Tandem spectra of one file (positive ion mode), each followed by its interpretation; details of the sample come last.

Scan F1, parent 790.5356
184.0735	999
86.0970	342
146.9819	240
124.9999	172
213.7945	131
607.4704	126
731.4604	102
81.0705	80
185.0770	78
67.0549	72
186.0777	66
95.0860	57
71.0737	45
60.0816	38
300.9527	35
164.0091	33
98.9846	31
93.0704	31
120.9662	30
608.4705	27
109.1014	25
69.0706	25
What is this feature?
The ion is C43H78NNaO8P+. Likely class: Glycerophospholipids. This scan alone may not settle the call. RT = 11.2 min Collision energy 40.
Assigned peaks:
- 67.0549: C5H7+
- 81.0705: C6H9+
- 86.0970: C5H12N+
- 95.0860: C7H11+
- 146.9819: C2H5NaO4P+
- 731.4604: C40H69NaO8P+ loss of C3H9N

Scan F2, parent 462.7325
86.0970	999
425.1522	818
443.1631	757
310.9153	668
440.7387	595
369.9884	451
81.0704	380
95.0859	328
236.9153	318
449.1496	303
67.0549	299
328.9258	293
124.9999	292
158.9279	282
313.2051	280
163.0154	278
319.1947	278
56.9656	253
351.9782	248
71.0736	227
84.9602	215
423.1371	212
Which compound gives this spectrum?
Fragments with one fitting formula: 95.0859 C7H11+, 86.0970 C5H12N+, 81.0704 C6H9+, 67.0549 C5H7+. RT = 11.7 min Collision energy 40.

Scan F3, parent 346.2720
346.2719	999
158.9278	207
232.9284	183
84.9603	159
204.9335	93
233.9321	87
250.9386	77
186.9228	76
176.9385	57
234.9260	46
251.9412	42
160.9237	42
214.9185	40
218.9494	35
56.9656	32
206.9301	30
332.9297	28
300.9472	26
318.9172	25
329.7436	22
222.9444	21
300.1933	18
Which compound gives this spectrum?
No confident match or formula. RT = 11.6 min Collision energy 40.

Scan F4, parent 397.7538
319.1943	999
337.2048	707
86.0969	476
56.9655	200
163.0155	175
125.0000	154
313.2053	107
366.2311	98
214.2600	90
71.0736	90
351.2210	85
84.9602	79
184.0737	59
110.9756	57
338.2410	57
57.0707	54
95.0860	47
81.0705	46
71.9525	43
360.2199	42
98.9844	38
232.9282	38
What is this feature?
Fragments with one fitting formula: 86.0969 C5H12N+, 57.0707 C4H9+. The spectrum may be mixed. RT = 11.9 min Collision energy 40.

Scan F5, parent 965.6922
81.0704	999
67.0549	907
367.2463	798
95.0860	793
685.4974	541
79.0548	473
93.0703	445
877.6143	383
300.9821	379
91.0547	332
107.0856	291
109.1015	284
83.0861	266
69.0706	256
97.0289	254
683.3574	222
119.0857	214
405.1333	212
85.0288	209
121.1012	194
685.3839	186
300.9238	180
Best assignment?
Fragments with one fitting formula: 121.1012 C9H13+, 119.0857 C9H11+, 109.1015 C8H13+, 107.0856 C8H11+, 97.0289 C5H5O2+, 95.0860 C7H11+, 93.0703 C7H9+, 91.0547 C7H7+, 85.0288 C4H5O2+, 83.0861 C6H11+, 81.0704 C6H9+, 79.0548 C6H7+, 69.0706 C5H9+, 67.0549 C5H7+. Commonly read as 91.0547 (benzyl or tropylium), though other structures fit. The spectrum may be mixed. RT = 11.3 min Collision energy 40.

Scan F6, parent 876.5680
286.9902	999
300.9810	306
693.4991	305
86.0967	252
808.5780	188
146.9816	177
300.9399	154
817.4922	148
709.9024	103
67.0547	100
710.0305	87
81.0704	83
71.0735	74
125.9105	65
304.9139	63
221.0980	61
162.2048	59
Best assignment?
Fragments with one fitting formula: 86.0967 C5H12N+, 81.0704 C6H9+, 67.0547 C5H7+. Commonly read as 86.0967 (leucine or isoleucine immonium), though other structures fit. RT = 11.3 min Collision energy 40.

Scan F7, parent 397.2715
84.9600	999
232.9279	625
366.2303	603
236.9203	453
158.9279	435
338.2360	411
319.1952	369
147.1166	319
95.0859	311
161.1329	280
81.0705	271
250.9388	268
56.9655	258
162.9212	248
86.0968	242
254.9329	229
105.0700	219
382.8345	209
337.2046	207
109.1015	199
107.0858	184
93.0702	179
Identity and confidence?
Precursor loses CH5N to 366.2303. Fragments with one fitting formula: 161.1329 C12H17+, 147.1166 C11H15+, 109.1015 C8H13+, 107.0858 C8H11+, 105.0700 C8H9+, 95.0859 C7H11+, 93.0702 C7H9+, 86.0968 C5H12N+, 81.0705 C6H9+. Commonly read as 86.0968 (leucine or isoleucine immonium), though other structures fit. The spectrum may be mixed. RT = 12.0 min Collision energy 40.

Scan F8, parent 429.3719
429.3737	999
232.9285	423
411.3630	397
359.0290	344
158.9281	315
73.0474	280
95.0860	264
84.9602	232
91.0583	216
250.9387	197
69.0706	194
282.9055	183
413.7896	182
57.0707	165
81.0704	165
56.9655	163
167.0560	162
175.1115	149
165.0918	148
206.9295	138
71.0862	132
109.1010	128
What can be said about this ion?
Tentative composition C29H49O2+. RT = 11.7 min Collision energy 40.

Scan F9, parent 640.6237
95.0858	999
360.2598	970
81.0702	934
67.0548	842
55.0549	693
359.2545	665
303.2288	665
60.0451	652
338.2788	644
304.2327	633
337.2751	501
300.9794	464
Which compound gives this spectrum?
Tentative composition C40H82NO4+. The spectrum may be mixed. RT = 11.2 min Collision energy 40.
Assigned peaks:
- 55.0549: C4H7+
- 67.0548: C5H7+
- 81.0702: C6H9+
- 95.0858: C7H11+
- 337.2751: C21H37O3+

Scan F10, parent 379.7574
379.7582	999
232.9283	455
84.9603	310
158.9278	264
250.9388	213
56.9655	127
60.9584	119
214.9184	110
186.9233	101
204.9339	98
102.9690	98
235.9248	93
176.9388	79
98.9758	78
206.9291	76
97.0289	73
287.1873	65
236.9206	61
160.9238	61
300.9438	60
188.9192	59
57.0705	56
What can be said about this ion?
Likely inorganic or metal-containing ion. The spectrum may be mixed. RT = 11.7 min Collision energy 40.

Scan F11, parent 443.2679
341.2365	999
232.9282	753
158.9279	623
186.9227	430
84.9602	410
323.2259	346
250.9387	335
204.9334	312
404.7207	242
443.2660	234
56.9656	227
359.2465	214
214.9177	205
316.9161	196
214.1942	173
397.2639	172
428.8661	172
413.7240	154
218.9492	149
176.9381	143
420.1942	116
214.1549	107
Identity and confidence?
Not annotated. The spectrum may be mixed. RT = 11.9 min Collision energy 40.

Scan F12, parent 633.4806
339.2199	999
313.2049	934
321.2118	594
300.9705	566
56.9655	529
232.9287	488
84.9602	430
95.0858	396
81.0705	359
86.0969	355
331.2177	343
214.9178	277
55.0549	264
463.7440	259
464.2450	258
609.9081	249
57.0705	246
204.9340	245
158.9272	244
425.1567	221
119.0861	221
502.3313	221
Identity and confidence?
Fragments with one fitting formula: 119.0861 C9H11+, 95.0858 C7H11+, 86.0969 C5H12N+, 81.0705 C6H9+, 57.0705 C4H9+, 55.0549 C4H7+. Commonly read as 86.0969 (leucine or isoleucine immonium), though other structures fit. The spectrum may be mixed. RT = 11.6 min Collision energy 40.

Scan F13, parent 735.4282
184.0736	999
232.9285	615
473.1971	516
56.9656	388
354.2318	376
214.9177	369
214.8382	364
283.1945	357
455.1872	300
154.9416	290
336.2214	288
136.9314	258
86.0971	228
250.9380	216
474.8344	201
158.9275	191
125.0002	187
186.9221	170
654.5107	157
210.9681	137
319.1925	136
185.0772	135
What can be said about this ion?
Fragments with one fitting formula: 86.0971 C5H12N+. The spectrum may be mixed. RT = 11.7 min Collision energy 40.

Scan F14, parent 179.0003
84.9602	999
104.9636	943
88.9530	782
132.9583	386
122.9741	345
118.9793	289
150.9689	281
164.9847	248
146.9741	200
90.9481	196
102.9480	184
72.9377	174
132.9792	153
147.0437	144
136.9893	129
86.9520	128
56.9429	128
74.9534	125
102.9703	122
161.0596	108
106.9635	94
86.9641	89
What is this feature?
Likely inorganic or metal-containing ion. The spectrum may be mixed. RT = 12.0 min Collision energy 40.

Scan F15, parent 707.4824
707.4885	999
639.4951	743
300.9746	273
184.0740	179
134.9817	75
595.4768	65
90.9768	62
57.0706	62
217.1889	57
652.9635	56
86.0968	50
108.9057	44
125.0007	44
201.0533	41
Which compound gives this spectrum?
Fragments with one fitting formula: 86.0968 C5H12N+, 57.0706 C4H9+. RT = 11.1 min Collision energy 40.

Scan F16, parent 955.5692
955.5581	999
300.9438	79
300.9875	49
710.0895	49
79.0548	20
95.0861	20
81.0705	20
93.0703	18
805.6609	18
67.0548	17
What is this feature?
Fragments with one fitting formula: 95.0861 C7H11+, 93.0703 C7H9+, 81.0705 C6H9+, 79.0548 C6H7+, 67.0548 C5H7+. RT = 11.1 min Collision energy 40.

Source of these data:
Source: Triticum aestivum
Instrument: Thermo Q Exactive HF-X Orbitrap
Run details: material: grain; strain: Zhengmai 7698; extract: 80% methanol; method: positive polarity, C18; cultivar: ZM7698; chromatography: Reversed phase; Thermo Hypersil GOLD C18 (100 x 2.1mm, 1.9um)
Dataset: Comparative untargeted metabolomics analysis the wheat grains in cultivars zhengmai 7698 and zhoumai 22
